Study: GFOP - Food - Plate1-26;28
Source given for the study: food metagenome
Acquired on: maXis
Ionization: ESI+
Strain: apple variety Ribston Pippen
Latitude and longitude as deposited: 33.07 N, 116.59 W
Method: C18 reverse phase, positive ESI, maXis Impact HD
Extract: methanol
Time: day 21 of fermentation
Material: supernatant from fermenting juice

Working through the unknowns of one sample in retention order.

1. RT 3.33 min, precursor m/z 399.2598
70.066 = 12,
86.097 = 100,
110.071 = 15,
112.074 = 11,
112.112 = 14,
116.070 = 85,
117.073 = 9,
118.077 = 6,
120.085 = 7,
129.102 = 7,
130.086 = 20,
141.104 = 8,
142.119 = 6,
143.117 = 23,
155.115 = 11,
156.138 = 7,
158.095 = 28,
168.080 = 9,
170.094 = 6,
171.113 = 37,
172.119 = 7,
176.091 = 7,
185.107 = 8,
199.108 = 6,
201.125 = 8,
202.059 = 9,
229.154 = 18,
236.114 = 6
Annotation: Ion formula probably C19H35N4O5+. Estimated probability 0.77.
Annotated peaks: 229.154: C11H21N2O3+ | 199.108: C9H15N2O3+ | 185.107: C12H13N2+ | 176.091: C7H14NO4+ | 171.113: C8H15N2O2+ | 156.138: C9H18NO+ | 143.117: C7H15N2O+ | 130.086: C6H12NO2+ | 129.102: C6H13N2O+ | 116.070: C5H10NO2+ | 112.112: C7H14N+ | 110.071: C5H8N3+ | 86.097: C5H12N+

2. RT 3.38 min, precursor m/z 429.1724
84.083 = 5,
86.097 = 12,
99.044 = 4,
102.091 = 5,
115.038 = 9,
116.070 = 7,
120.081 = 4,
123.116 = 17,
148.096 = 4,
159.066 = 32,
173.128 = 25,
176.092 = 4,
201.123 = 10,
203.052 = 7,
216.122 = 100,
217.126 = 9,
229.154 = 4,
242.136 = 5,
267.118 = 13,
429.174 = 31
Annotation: By mass alone: 173.128 C8H17N2O2+, 123.116 C9H15+, 116.070 C5H10NO2+, 115.038 C5H7O3+, 86.097 C5H12N+. Tentative formulas, best first: C16H25N6O8+ (89% of fragment height). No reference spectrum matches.

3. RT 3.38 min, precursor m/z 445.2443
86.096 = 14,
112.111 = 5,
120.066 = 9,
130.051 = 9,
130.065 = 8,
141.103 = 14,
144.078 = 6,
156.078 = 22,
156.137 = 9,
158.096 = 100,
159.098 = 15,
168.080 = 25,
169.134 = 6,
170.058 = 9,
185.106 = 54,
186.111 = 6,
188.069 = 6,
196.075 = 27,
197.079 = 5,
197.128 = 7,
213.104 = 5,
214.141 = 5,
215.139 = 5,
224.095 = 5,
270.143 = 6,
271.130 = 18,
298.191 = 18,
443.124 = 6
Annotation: Likely formula C23H32N4O5 ([M+H]+, ion C23H33N4O5+). Estimated probability 0.80.
Annotated peaks: 298.191: C18H24N3O+ | 271.130: C12H19N2O5+ | 215.139: C10H19N2O3+ | 197.128: C10H17N2O2+ | 196.075: C13H10NO+ | 169.134: C9H17N2O+ | 168.080: C12H10N+ | 158.096: C11H12N+ | 156.137: C9H18NO+ | 141.103: C7H13N2O+ | 130.065: C9H8N+ | 130.051: C5H8NO3+ | 120.066: C4H10NO3+ | 86.096: C5H12N+
Structure candidates for C23H32N4O5 [M+H]+, most likely first: CC(C)CC(NC(=O)C1Cc2c([nH]c3ccccc23)C(C)N1)C(=O)NC(C(=O)O)C(C)O (in silico): 11% | other: 89%

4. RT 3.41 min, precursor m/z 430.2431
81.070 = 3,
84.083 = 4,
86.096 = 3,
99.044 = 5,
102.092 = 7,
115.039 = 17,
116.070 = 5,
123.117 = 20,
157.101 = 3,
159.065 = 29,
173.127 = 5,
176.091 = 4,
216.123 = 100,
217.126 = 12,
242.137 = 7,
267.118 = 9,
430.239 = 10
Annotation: Likely COC(=O)CCC(=O)OCCN1C(C)(C)CC(OC(=O)CCC(=O)OC)CC1(C)C (C21H35NO8, [M+H]+). Class: Carboxylic acids and derivatives. Estimated probability 0.76.
Annotated peaks: 430.239: precursor | 242.137: C12H20NO4+ | 216.123: C10H18NO4+ | 176.091: C7H14NO4+ | 159.065: C7H11O4+ (*CCOC(=O)CCC(=O)OC) | 123.117: C9H15+ | 116.070: C5H10NO2+ | 115.039: C5H7O3+ (*C(=O)CCC(=O)OC) | 102.092: C5H12NO+ | 99.044: C5H7O2+
Structure candidates for C21H35NO8 [M+H]+, most likely first: COC(=O)CCC(=O)OCCN1C(C)(C)CC(OC(=O)CCC(=O)OC)CC1(C)C: 76% | other: 24%

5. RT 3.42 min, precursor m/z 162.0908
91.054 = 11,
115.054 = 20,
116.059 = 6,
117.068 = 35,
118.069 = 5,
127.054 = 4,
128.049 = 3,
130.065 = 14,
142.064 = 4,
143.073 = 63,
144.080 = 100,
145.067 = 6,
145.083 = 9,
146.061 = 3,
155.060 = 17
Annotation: Likely Indole-3-ethanol, OCCc1c[nH]c2ccccc12 (C10H11NO, [M+H]+). Class: Indoles and derivatives. Estimated probability 0.77.
Annotated peaks: 144.080: C10H10N+ (loss of H2O) | 143.073: C10H9N+• | 130.065: C9H8N+ indolylmethyl (quinolinium) | 127.054: C10H7+ (loss of H2O + NH3) | 115.054: C9H7+ (loss of CH5NO) | 91.054: C7H7+ (loss of C3H5NO)
Structure candidates for C10H11NO [M+H]+, most likely first: Indole-3-ethanol, OCCc1c[nH]c2ccccc12: 77% | other: 23%

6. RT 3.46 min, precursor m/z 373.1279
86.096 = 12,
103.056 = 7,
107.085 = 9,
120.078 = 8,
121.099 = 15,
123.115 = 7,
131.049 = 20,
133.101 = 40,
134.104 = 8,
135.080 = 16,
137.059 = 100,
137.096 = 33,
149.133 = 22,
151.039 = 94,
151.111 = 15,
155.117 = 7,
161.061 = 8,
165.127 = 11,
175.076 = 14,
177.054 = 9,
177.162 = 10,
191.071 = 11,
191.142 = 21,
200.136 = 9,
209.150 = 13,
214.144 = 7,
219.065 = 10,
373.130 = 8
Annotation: By mass alone: 149.133 C11H17+, 137.096 C9H13O+, 133.101 C10H13+, 107.085 C8H11+, 86.096 C5H12N+. No confident formula. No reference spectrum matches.

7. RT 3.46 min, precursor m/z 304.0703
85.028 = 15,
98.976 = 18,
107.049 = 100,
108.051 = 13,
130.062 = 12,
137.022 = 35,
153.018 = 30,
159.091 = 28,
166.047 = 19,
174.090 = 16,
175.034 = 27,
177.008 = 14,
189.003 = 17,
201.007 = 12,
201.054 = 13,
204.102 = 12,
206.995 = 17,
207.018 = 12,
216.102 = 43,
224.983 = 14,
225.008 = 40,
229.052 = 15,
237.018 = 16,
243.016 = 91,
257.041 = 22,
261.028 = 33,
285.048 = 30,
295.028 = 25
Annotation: By mass alone: 107.049 C7H7O+, 85.028 C4H5O2+. No confident formula. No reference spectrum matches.

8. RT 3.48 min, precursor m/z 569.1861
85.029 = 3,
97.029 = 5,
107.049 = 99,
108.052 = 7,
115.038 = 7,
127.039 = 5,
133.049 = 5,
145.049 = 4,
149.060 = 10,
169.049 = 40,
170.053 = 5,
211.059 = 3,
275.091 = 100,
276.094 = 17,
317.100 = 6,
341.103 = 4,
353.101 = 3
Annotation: Likely formula C26H32O14 ([M+H]+, ion C26H33O14+). Estimated probability 1.00.
Annotated peaks: 317.100: C17H17O6+ | 275.091: C15H15O5+ | 169.049: C8H9O4+ | 149.060: C9H9O2+ | 133.049: C5H9O4+ | 127.039: C6H7O3+ | 115.038: C5H7O3+ | 107.049: C7H7O+ | 97.029: C5H5O2+
Structure candidates for C26H32O14 [M+H]+, most likely first: O=C(CCc1ccc(O)cc1)c1c(O)cc(O)cc1OC1OC(COC2OCC(O)C(O)C2O)C(O)C(O)C1O: 30% | Phloretin xylosyl-galactoside, O=C(CCc1ccc(O)cc1)c1c(O)cc(O)cc1OC1OC(CO)C(O)C(O)C1OC1OC(CO)C(O)C1O: 4% | other: 66%

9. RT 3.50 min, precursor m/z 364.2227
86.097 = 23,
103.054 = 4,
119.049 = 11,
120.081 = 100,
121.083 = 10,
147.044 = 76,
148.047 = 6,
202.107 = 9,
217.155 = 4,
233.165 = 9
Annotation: Likely formula C19H29N3O4 ([M+H]+, ion C19H30N3O4+). Estimated probability 0.71.
Annotated peaks: 233.165: C14H21N2O+ | 202.107: C9H16NO4+ | 147.044: C9H7O2+ | 120.081: C8H10N+ | 119.049: C8H7O+ | 86.097: C5H12N+

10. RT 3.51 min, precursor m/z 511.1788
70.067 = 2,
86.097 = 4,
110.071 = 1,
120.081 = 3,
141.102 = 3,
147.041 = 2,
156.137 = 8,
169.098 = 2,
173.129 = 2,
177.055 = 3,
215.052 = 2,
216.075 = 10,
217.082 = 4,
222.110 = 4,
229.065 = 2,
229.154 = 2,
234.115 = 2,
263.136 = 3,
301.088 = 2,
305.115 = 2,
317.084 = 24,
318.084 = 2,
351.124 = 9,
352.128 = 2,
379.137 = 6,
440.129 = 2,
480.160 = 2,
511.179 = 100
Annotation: Precursor loses C5H8O4 to 379.137. By mass alone: 141.102 C7H13N2O+, 120.081 C8H10N+, 110.071 C5H8N3+. No confident formula. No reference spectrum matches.

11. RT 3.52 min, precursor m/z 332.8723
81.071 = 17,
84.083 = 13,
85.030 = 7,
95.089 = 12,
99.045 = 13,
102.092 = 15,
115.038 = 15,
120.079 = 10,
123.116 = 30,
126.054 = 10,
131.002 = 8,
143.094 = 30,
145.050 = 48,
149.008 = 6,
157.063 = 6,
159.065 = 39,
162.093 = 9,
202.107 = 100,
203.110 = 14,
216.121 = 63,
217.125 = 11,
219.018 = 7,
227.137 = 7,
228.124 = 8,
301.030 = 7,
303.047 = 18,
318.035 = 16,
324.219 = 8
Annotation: By mass alone: 123.116 C9H15+, 102.092 C5H12NO+. No confident formula. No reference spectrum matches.

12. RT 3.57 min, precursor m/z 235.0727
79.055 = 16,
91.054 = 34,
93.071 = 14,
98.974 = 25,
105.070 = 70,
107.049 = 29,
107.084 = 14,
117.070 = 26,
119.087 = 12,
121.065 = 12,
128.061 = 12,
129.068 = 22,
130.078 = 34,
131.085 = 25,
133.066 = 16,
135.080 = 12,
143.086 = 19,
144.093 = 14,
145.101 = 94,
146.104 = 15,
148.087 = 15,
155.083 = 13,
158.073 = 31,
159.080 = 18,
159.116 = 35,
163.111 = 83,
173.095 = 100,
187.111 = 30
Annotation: By mass alone: 143.086 C11H11+, 135.080 C9H11O+, 131.085 C10H11+, 121.065 C8H9O+, 117.070 C9H9+, 105.070 C8H9+, 91.054 C7H7+. Possible markers: 91.054 (benzyl or tropylium). No confident formula. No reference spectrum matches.

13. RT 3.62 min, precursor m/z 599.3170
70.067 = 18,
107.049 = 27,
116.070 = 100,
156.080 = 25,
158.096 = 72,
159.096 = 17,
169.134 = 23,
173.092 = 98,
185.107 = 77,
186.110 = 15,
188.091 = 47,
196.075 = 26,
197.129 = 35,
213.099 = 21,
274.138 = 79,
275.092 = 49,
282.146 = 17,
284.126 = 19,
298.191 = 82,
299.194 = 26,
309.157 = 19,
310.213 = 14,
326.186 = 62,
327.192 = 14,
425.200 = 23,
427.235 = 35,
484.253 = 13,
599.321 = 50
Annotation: By mass alone: 173.092 C7H13N2O3+, 169.134 C9H17N2O+, 158.096 C11H12N+, 116.070 C5H10NO2+, 107.049 C7H7O+. Tentative formulas, best first: C30H43N6O7+ (96% of fragment height). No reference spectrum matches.

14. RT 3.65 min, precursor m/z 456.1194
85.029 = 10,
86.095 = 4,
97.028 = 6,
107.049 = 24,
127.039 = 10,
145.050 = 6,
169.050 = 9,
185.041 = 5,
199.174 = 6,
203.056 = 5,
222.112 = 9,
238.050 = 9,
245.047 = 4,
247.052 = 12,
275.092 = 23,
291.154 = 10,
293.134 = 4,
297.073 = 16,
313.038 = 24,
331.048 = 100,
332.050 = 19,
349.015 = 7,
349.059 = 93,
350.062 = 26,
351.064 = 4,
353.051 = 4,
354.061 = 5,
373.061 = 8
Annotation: By mass alone: 145.050 C6H9O4+, 127.039 C6H7O3+, 107.049 C7H7O+, 97.028 C5H5O2+. No confident formula. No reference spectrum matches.

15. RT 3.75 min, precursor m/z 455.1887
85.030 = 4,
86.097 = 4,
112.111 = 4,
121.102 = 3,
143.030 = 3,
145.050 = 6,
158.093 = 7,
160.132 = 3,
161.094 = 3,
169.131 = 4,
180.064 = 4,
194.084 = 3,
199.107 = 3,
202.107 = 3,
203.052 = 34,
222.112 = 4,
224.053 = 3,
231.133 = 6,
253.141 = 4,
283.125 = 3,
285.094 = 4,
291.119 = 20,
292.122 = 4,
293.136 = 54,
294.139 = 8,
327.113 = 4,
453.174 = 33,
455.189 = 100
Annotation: Likely formula C20H32O10 ([M+Na]+, ion C20H32NaO10+). This scan alone may not settle the call. Estimated probability 0.89.
Annotated peaks: 455.189: precursor | 293.136: C14H22NaO5+ | 291.119: C14H20NaO5+ | 285.094: C11H18NaO7+ | 253.141: C12H22NaO4+ | 203.052: C6H12NaO6+ | 161.094: C9H14NaO+ | 145.050: C6H9O4+ | 121.102: C9H13+

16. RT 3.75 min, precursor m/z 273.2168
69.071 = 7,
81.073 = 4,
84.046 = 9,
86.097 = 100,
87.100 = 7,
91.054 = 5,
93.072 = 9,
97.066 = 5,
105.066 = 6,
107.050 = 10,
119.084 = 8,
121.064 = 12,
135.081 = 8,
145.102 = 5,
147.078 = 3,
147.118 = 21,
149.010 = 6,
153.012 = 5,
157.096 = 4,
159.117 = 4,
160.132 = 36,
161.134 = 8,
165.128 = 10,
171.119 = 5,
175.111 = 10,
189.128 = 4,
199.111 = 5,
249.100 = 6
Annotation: Likely formula C14H28N2O3 ([M+H]+, ion C14H29N2O3+). Class: Carboxylic acids and derivatives. This scan alone may not settle the call. Estimated probability 0.92.
Annotated peaks: 165.128: C11H17O+ | 160.132: C8H18NO2+ | 159.117: C12H15+ | 157.096: C7H13N2O2+ | 147.118: C11H15+ | 135.081: C9H11O+ | 107.050: C7H7O+ | 105.066: C3H9N2O2+ | 91.054: C7H7+ | 86.097: C5H12N+

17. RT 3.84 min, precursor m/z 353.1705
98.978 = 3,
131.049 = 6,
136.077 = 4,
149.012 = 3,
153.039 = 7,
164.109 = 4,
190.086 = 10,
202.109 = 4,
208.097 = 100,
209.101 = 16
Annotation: Ion formula probably C17H25N2O6+. Estimated probability 0.68.
Annotated peaks: 208.097: C11H14NO3+ | 190.086: C11H12NO2+ | 153.039: C4H9O6+ | 131.049: C9H7O+
Structure candidates for C17H24N2O6 [M+H]+, most likely first: CC(C)C(NC(=O)C(Nc1cc(C(=O)O)ccc1O)C(C)C)C(=O)O (in silico): 15% | other: 85%

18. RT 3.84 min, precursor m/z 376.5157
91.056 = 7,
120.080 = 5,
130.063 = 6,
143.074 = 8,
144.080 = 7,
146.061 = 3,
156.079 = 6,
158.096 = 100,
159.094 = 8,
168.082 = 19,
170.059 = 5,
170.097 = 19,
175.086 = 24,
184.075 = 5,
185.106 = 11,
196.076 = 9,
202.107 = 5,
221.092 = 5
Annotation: By mass alone: 170.097 C12H12N+, 158.096 C11H12N+, 144.080 C10H10N+, 120.080 C8H10N+. No confident formula. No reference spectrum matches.

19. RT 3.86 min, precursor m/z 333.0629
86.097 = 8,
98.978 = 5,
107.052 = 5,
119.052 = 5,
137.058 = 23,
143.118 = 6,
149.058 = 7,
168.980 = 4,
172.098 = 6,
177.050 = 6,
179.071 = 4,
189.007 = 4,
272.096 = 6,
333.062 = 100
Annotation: Likely Sulfadimethoxine, COc1cc(NS(=O)(=O)c2ccc(N)cc2)nc(OC)n1 (C12H14N4O4S, [M+Na]+). Class: Benzene and substituted derivatives. This ion alone may not settle the call. Estimated probability 0.74.
Annotated peaks: 333.062: precursor | 189.007: C4H5N4O3S+ | 177.050: C6H8N3NaO2+• | 172.098: C11H12N2+• | 149.058: C7H7N3O+• | 137.058: C6H7N3O+• | 119.052: C5H11OS+ | 107.052: C4H11OS+ | 98.978: C3HNOS+•
